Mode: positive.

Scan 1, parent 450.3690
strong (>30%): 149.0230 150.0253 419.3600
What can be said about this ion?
Composition C29H49NNaO+; not identified further. This ion alone may not settle the call. It comes off at 16.2 min.

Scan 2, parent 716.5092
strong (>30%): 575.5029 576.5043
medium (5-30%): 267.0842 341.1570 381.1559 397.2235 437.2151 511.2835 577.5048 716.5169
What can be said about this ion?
Formula candidates: C42H70NO8+ (score 0.23, explains 89%); C39H74NO8S+ (score 0.08, explains 89%). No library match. It comes off at 16.2 min.

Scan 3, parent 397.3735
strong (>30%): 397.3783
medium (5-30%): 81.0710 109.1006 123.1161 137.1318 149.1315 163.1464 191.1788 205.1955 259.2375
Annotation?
By mass alone: 81.0710 C6H9+. Formula: undetermined. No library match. It comes off at 16.1 min.

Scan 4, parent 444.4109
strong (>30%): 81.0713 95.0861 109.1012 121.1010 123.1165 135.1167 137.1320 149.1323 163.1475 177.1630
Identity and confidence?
By mass alone: 95.0861 C7H11+, 81.0713 C6H9+. Formula: undetermined. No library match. It comes off at 16.2 min.

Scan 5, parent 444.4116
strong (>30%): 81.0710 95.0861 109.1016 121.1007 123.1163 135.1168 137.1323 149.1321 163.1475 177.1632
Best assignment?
By mass alone: 109.1016 C8H13+, 95.0861 C7H11+, 81.0710 C6H9+. Formula: undetermined. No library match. It comes off at 16.2 min.

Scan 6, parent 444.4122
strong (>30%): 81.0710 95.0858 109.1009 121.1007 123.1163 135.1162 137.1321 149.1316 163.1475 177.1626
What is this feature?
By mass alone: 95.0858 C7H11+, 81.0710 C6H9+. Formula: undetermined. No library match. It comes off at 16.2 min.

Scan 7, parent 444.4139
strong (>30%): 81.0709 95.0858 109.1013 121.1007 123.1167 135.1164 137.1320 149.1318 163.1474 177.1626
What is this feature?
By mass alone: 95.0858 C7H11+, 81.0709 C6H9+. Formula: undetermined. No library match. It comes off at 16.2 min.

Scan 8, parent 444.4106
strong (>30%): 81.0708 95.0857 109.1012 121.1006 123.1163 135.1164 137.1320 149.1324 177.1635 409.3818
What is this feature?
By mass alone: 81.0708 C6H9+. Formula: undetermined. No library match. It comes off at 16.3 min.

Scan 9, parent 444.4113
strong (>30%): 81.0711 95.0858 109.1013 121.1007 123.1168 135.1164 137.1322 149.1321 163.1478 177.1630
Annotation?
By mass alone: 95.0858 C7H11+, 81.0711 C6H9+. Formula: undetermined. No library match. It comes off at 16.2 min.

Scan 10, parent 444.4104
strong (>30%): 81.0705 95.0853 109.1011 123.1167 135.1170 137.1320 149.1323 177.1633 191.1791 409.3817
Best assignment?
By mass alone: 81.0705 C6H9+. Formula: undetermined. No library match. It comes off at 16.3 min.

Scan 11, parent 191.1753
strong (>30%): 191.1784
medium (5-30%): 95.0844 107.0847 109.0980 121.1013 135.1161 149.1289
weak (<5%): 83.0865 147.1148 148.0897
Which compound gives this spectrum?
Precursor loses C3H6 to 149.1289. Formula: undetermined. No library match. It comes off at 16.1 min.

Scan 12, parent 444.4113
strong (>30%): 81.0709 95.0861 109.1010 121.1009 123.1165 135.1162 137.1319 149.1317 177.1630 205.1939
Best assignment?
By mass alone: 95.0861 C7H11+, 81.0709 C6H9+. Formula: undetermined. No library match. It comes off at 16.2 min.

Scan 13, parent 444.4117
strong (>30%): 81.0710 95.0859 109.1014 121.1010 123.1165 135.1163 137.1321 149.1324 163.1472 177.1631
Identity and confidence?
By mass alone: 95.0859 C7H11+, 81.0710 C6H9+. Formula: undetermined. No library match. It comes off at 16.2 min.

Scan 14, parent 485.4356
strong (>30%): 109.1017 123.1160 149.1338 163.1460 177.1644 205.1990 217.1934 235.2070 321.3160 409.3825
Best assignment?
Tentative composition C33H57O2+. It comes off at 16.2 min.
Annotated peaks: m/z 109.1017 C8H13+; m/z 123.1160 C9H15+; m/z 149.1338 C11H17+; m/z 163.1460 C12H19+; m/z 177.1644 C13H21+; m/z 217.1934 C16H25+; m/z 235.2070 C16H27O+; m/z 321.3160 C22H41O+ (loss of C11H16O); m/z 409.3825 C30H49+ (loss of C3H8O2)

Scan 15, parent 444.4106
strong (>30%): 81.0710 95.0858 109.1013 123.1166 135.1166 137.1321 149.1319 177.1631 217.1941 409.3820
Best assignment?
By mass alone: 81.0710 C6H9+. Formula: undetermined. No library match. It comes off at 16.2 min.

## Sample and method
Source given for the study: eudicotyledons
Acquired on: Maxis II q-TOF
Preparation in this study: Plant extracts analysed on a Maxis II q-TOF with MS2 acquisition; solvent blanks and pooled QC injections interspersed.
Sample: material: stem
Dataset: Various plant parts
